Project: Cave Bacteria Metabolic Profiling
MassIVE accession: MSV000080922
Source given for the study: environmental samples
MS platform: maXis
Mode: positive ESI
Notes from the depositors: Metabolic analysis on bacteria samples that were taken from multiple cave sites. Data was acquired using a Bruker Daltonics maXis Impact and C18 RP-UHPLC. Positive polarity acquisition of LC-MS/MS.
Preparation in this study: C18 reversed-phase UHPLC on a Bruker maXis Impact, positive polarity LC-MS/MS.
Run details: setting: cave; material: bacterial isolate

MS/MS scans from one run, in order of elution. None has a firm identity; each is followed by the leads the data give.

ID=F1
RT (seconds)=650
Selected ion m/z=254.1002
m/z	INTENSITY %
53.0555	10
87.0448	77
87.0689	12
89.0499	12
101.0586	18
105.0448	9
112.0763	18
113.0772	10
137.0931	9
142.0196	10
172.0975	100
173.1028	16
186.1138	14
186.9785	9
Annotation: Ion formula probably C10H17NNaO5+. A better scan would help confirm this. (p = 0.79).
Fragment ions: 186.1138 C9H16NO3+ (CHNaO2 lost); 172.0975 C8H14NO3+ (C2H3NaO2 lost); 137.0931 C7H14NaO+; 112.0763 C6H10NO+; 101.0586 C5H9O2+; 87.0448 C4H7O2+

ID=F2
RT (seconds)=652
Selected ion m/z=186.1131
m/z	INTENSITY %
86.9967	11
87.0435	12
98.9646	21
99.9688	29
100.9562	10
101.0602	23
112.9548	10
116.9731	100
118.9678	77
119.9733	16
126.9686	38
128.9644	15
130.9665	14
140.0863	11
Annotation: Ion formula probably C9H16NO3+. This spectrum alone may not be enough to confirm it. Much of the strong signal is not assigned to this ion.

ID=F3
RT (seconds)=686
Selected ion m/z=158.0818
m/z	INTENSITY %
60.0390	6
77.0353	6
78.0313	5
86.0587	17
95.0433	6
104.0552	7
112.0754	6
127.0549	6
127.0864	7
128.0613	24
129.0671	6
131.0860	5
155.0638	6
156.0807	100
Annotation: Ion formula probably C7H12NO3+. A better scan would help confirm this. Much of the strong signal is not assigned to this ion.

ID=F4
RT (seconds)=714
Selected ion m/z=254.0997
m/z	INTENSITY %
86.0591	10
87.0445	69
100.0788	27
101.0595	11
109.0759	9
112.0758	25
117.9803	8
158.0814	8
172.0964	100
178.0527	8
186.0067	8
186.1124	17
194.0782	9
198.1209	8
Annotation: [M+Na]+ of C10H17NO5; best candidate, uncertain: 2-[acetyl(2-acetyloxyethyl)amino]ethyl acetate, CC(=O)OCCN(CCOC(C)=O)C(C)=O. (p = 0.58).
Fragment ions: 194.0782 C8H13NNaO3+ (C2H4O2 lost); 158.0814 C7H12NO3+ (C3H5NaO2 lost); 112.0758 C6H10NO+; 101.0595 C5H9O2+; 87.0445 C4H7O2+; 86.0591 C4H8NO+
Ranked candidates for C10H17NO5 [M+Na]+: 2-[acetyl(2-acetyloxyethyl)amino]ethyl acetate, CC(=O)OCCN(CCOC(C)=O)C(C)=O (58%); not listed (42%)

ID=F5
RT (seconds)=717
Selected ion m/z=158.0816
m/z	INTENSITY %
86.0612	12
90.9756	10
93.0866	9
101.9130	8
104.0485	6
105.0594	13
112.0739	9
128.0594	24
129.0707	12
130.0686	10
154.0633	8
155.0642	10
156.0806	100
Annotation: Ion formula probably C7H12NO3+. A better scan would help confirm this. Much of the strong signal is not assigned to this ion.

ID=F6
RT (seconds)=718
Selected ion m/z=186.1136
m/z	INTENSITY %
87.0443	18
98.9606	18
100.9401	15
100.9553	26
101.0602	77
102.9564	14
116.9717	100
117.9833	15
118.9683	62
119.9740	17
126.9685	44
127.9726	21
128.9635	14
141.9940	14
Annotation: Ion formula probably C9H16NO3+. This spectrum alone may not be enough to confirm it. Much of the strong signal is not assigned to this ion.

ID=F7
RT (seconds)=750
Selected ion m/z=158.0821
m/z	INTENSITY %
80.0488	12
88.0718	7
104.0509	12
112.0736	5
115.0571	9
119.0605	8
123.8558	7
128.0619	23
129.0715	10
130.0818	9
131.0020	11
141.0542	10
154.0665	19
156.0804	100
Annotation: Ion formula probably C7H12NO3+. A better scan would help confirm this. Much of the strong signal is not assigned to this ion.

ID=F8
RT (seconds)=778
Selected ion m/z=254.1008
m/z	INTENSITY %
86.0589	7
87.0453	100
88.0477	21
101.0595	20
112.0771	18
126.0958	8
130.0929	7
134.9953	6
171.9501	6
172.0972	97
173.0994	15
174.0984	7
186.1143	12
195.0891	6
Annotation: [M+Na]+ of C10H17NO5; best candidate, uncertain: 2-[acetyl(2-acetyloxyethyl)amino]ethyl acetate, CC(=O)OCCN(CCOC(C)=O)C(C)=O. (p = 0.60).
Fragment ions: 186.1143 C9H16NO3+ (CHNaO2 lost); 172.0972 C8H14NO3+ (C2H3NaO2 lost); 112.0771 C6H10NO+; 101.0595 C5H9O2+; 87.0453 C4H7O2+; 86.0589 C4H8NO+
Ranked candidates for C10H17NO5 [M+Na]+: 2-[acetyl(2-acetyloxyethyl)amino]ethyl acetate, CC(=O)OCCN(CCOC(C)=O)C(C)=O (60%); not listed (40%)

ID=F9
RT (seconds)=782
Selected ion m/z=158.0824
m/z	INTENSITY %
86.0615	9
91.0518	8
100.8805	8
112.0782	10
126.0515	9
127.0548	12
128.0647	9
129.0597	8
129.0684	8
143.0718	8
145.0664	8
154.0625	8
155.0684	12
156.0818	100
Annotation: Ion formula probably C7H12NO3+. A better scan would help confirm this. Much of the strong signal is not assigned to this ion.

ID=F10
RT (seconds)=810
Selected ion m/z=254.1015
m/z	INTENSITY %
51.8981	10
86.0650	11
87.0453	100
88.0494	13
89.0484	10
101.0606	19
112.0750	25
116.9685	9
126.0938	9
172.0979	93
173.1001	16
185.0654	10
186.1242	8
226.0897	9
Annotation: Ion C10H17NNaO5+, likely [M+Na]+ of C10H17NO5; structure open. A better scan would help confirm this. (p = 0.75).
Fragment ions: 172.0979 C8H14NO3+ (C2H3NaO2 lost); 101.0606 C5H9O2+; 87.0453 C4H7O2+
Ranked candidates for C10H17NO5 [M+Na]+: 2-[acetyl(2-acetyloxyethyl)amino]ethyl acetate, CC(=O)OCCN(CCOC(C)=O)C(C)=O (37%); not listed (63%)

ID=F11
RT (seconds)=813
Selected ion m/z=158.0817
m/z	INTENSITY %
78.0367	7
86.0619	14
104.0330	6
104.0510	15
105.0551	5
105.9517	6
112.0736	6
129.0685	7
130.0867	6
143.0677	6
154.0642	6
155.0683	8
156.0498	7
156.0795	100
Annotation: Ion formula probably C7H12NO3+. Much of the strong signal is not assigned to this ion.

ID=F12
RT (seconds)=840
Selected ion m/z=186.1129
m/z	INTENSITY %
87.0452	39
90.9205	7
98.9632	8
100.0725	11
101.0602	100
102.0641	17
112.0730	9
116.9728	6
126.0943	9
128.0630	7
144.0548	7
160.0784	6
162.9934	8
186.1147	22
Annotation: Ion formula probably C9H16NO3+. (p = 0.80).
Fragment ions: 186.1147 precursor; 101.0602 C5H9O2+ (C4H7NO lost); 87.0452 C4H7O2+ (C5H9NO lost)
